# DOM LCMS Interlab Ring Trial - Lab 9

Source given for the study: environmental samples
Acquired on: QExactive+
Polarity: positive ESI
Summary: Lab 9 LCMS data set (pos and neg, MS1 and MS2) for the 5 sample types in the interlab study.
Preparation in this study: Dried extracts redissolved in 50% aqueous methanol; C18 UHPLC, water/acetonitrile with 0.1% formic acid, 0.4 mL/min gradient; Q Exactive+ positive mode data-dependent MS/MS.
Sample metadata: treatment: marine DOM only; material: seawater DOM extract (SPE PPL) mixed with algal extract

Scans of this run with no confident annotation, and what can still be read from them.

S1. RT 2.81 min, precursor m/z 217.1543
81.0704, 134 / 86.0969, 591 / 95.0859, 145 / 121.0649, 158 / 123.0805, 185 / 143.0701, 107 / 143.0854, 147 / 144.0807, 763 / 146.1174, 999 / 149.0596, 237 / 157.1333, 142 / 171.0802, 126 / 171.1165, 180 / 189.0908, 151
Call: Likely formula C10H20N2O3 ([M+H]+, ion C10H21N2O3+). A better scan would help confirm this. Estimated probability 0.92.
Assigned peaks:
m/z 157.1333 C8H17N2O+
m/z 146.1174 C7H16NO2+
m/z 143.0701 C7H11O3+
m/z 123.0805 C8H11O+
m/z 121.0649 C8H9O+
m/z 95.0859 C7H11+
m/z 86.0969 C5H12N+
m/z 81.0704 C6H9+

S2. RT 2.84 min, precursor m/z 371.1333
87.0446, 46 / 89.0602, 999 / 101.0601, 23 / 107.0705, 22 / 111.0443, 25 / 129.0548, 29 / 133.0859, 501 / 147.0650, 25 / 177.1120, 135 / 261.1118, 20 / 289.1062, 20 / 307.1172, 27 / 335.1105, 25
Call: Tentative composition C17H23O9+. The call may need more than this one scan. Estimated probability 0.68.
Assigned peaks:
m/z 177.1120 C8H17O4+
m/z 133.0859 C6H13O3+
m/z 89.0602 C4H9O2+
m/z 87.0446 C4H7O2+

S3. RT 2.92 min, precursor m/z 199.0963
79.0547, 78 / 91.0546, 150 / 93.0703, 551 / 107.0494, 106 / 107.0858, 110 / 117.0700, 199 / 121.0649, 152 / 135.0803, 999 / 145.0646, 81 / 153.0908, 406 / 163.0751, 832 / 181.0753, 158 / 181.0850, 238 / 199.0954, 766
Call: Mass differences fit 2 H2O to 163.0751, CH2O2 to 153.0908, CH2O2 + H2O to 135.0803. Candidate ion formulas, none certain: C10H15O4+ (58% of fragment height). The first would be C10H14O4 as [M+H]+. Assuming C10H15O4+: assigned ions: 163.0751 C10H11O2+, 153.0908 C9H13O2+, 145.0646 C10H9O+, 135.0803 C9H11O+, 121.0649 C8H9O+, 117.0700 C9H9+, 107.0858 C8H11+, 107.0494 C7H7O+, 93.0703 C7H9+, 91.0546 C7H7+, 79.0547 C6H7+.

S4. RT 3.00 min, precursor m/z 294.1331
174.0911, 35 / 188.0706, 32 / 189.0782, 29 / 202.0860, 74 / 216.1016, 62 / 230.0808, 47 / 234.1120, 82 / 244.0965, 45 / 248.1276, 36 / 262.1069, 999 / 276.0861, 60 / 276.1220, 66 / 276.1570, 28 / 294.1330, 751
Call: The ion is C15H20NO5+.

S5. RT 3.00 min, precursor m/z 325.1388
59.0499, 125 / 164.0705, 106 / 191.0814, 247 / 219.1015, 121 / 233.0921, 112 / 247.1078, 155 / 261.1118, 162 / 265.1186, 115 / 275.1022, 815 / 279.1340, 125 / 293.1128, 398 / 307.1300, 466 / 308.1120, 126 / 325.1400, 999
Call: The ion is C15H21N2O6+. Estimated probability 1.00.
Assigned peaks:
m/z 325.1400 C15H21N2O6+ (precursor)
m/z 307.1300 C15H19N2O5+
m/z 279.1340 C14H19N2O4+
m/z 265.1186 C13H17N2O4+
m/z 247.1078 C13H15N2O3+
m/z 233.0921 C12H13N2O3+
m/z 219.1015 C13H15O3+
m/z 191.0814 C10H11N2O2+
m/z 164.0705 C9H10NO2+
m/z 59.0499 C3H7O+

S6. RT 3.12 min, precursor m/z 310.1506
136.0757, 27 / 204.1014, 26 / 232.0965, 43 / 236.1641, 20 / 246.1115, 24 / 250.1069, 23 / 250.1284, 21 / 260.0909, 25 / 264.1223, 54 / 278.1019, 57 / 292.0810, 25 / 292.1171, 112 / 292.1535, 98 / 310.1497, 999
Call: Probably not a sample metabolite as such: calcium adduct ion, CaC15H28NOS+. Estimated probability 0.64.

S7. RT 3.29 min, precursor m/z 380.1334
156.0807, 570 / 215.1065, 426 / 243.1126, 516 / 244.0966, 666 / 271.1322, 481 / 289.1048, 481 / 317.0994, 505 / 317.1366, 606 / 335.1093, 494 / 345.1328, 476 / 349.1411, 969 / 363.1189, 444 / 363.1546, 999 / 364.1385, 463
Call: Tentative composition C18H22NO8+.

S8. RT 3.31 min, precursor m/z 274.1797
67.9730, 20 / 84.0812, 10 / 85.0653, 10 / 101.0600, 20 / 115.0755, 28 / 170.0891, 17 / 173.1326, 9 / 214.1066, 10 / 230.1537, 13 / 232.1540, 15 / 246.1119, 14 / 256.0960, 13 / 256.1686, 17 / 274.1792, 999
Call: Likely formula C17H23NO2 ([M+H]+, ion C17H24NO2+).

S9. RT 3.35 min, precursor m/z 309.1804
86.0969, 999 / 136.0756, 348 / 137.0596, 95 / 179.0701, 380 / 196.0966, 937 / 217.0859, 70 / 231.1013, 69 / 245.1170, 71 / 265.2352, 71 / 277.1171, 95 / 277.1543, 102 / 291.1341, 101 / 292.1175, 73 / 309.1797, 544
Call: Mass differences fit CH4O to 277.1543. Fragments with one fitting formula: 136.0756 C8H10NO+, 86.0969 C5H12N+.

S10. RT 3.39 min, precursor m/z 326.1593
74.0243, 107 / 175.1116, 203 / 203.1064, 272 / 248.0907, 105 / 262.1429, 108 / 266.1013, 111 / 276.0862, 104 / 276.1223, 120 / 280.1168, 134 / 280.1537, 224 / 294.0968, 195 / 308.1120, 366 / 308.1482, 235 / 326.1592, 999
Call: The ion is C16H24NO6+. A better scan would help confirm this.

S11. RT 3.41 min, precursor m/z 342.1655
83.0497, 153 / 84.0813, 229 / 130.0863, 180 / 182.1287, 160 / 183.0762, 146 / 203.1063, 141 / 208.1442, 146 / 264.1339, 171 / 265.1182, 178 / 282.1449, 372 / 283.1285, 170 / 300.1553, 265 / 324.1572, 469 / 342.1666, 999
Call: Likely formula C15H23N3O6 ([M+H]+, ion C15H24N3O6+). Estimated probability 0.92.
Assigned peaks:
m/z 342.1666 C15H24N3O6+ (precursor)
m/z 300.1553 C13H22N3O5+
m/z 283.1285 C13H19N2O5+
m/z 282.1449 C13H20N3O4+
m/z 265.1182 C13H17N2O4+
m/z 208.1442 C11H18N3O+
m/z 203.1063 C13H15O2+
m/z 183.0762 C8H11N2O3+
m/z 182.1287 C9H16N3O+
m/z 130.0863 C6H12NO2+
m/z 84.0813 C5H10N+
m/z 83.0497 C5H7O+

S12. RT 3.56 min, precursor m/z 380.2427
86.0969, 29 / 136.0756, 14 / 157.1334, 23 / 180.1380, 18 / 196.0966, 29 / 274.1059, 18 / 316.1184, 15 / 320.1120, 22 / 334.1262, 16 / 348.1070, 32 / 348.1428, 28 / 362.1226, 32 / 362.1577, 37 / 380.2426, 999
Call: Fragments with one fitting formula: 136.0756 C8H10NO+, 86.0969 C5H12N+.

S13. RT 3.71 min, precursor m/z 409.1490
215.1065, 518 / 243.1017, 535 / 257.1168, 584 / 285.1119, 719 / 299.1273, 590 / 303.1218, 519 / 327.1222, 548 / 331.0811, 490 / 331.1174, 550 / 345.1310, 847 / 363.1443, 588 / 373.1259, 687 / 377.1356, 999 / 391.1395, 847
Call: Likely formula C20H24O9 ([M+H]+, ion C20H25O9+).

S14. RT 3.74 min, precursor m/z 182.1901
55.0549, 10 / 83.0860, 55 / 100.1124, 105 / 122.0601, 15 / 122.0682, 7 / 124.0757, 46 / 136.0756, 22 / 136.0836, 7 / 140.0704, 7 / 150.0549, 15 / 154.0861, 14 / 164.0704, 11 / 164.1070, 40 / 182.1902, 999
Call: The ion is C12H24N+.

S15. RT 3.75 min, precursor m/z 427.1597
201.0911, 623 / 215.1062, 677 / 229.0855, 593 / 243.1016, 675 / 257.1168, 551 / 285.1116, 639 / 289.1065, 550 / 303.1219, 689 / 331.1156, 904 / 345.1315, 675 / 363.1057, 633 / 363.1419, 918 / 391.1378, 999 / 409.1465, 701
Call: Tentative composition C20H27O10+.

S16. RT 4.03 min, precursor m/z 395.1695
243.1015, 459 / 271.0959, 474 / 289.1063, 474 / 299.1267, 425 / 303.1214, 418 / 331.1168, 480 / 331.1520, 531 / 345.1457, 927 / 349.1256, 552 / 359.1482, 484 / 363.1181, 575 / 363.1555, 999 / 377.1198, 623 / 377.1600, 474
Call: Likely formula C20H26O8 ([M+H]+, ion C20H27O8+).

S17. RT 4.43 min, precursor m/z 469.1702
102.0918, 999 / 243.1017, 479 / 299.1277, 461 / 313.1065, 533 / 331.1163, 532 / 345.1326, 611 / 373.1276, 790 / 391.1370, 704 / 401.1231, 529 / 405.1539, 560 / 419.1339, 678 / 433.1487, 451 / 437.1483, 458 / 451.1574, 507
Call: Tentative composition C22H29O11+.

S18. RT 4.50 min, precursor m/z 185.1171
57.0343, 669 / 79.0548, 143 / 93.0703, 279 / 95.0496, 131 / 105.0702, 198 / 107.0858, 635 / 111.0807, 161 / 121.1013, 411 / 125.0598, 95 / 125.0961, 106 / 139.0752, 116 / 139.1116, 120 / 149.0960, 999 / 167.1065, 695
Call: Likely formula C10H16O3 ([M+H]+, ion C10H17O3+). Estimated probability 0.82.
Assigned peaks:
m/z 167.1065 C10H15O2+
m/z 149.0960 C10H13O+
m/z 139.1116 C9H15O+
m/z 139.0752 C8H11O2+
m/z 125.0961 C8H13O+
m/z 125.0598 C7H9O2+
m/z 121.1013 C9H13+
m/z 111.0807 C7H11O+
m/z 107.0858 C8H11+
m/z 105.0702 C8H9+
m/z 95.0496 C6H7O+
m/z 93.0703 C7H9+
m/z 79.0548 C6H7+
m/z 57.0343 C3H5O+

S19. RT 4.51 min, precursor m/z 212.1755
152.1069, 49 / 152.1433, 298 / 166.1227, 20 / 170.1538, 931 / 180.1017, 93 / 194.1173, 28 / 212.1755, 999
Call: Likely formula C11H21N3O ([M+H]+, ion C11H22N3O+). Estimated probability 0.80.
Assigned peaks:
m/z 212.1755 C11H22N3O+ (precursor)
m/z 170.1538 C10H20NO+
m/z 152.1433 C10H18N+
m/z 152.1069 C9H14NO+

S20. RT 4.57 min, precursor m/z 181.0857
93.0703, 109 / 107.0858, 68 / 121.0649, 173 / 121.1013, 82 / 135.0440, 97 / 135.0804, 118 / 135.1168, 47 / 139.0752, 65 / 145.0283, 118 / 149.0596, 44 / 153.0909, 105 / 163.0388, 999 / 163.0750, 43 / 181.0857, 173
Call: The ion is C10H13O3+. Much of the strong signal is not assigned to this ion.

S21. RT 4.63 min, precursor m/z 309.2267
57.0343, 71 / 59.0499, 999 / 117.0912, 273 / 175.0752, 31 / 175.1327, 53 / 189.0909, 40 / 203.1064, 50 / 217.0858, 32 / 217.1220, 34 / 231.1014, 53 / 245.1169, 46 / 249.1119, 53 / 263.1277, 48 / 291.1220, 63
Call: Likely formula C15H32O6 ([M+H]+, ion C15H33O6+). A better scan would help confirm this. Estimated probability 0.86.
Ranked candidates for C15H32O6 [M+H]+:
PPG (5), CC(O)COC(C)COC(C)COC(C)COC(C)CO (30%)
CC(O)COC(C)COCC(C)OCC(C)OCC(C)O (11%)
other (59%)
Assigned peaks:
m/z 175.1327 C9H19O3+
m/z 117.0912 C6H13O2+
m/z 59.0499 C3H7O+
m/z 57.0343 C3H5O+

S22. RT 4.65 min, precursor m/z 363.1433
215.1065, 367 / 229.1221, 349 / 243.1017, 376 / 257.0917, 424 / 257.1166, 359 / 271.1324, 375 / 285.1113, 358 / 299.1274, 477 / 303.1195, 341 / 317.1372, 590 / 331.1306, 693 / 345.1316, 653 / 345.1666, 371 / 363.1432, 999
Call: The ion is C19H23O7+. May be an in-source fragment.

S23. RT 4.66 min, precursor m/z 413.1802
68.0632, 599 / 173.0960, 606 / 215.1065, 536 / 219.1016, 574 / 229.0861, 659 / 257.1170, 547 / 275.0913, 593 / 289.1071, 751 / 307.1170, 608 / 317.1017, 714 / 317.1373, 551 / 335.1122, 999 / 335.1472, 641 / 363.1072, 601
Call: Likely formula C20H28O9 ([M+H]+, ion C20H29O9+).

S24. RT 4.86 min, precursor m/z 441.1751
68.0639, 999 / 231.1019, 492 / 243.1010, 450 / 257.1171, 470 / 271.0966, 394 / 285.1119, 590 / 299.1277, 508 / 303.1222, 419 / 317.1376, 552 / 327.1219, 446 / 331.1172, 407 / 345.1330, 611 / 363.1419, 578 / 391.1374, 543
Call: Likely formula C21H28O10 ([M+H]+, ion C21H29O10+).

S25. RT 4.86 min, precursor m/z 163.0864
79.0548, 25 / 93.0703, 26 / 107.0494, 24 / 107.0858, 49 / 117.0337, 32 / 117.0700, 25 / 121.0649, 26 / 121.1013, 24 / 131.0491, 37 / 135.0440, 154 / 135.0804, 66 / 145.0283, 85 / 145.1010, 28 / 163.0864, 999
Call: Tentative composition C9H11N2O+.

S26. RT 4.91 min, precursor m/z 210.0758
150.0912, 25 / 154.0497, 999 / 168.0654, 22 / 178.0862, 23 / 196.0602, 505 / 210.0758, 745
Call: Likely formula C10H11NO4 ([M+H]+, ion C10H12NO4+). Estimated probability 0.78.
Assigned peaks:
m/z 210.0758 C10H12NO4+ (precursor)
m/z 196.0602 C9H10NO4+
m/z 154.0497 C7H8NO3+

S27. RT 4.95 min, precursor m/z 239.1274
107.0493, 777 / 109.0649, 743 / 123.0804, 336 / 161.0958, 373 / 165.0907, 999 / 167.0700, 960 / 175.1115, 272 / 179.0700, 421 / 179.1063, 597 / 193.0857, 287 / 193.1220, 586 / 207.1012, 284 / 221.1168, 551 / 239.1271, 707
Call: Likely formula C13H18O4 ([M+H]+, ion C13H19O4+). Estimated probability 0.71.
Assigned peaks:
m/z 239.1271 C13H19O4+ (precursor)
m/z 221.1168 C13H17O3+
m/z 207.1012 C12H15O3+
m/z 193.1220 C12H17O2+
m/z 193.0857 C11H13O3+
m/z 179.1063 C11H15O2+
m/z 179.0700 C10H11O3+
m/z 175.1115 C12H15O+
m/z 167.0700 C9H11O3+
m/z 165.0907 C10H13O2+
m/z 161.0958 C11H13O+
m/z 123.0804 C8H11O+
m/z 109.0649 C7H9O+
m/z 107.0493 C7H7O+

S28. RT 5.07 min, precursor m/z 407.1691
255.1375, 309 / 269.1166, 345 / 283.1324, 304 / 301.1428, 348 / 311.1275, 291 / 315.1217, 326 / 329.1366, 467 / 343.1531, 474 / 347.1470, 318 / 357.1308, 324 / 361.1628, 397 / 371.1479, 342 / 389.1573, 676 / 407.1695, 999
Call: Likely formula C21H26O8 ([M+H]+, ion C21H27O8+).

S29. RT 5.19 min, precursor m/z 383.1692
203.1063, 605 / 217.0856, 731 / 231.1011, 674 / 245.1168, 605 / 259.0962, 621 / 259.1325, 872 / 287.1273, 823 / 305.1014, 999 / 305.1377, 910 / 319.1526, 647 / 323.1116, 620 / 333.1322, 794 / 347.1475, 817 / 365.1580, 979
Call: Likely formula C19H26O8 ([M+H]+, ion C19H27O8+).
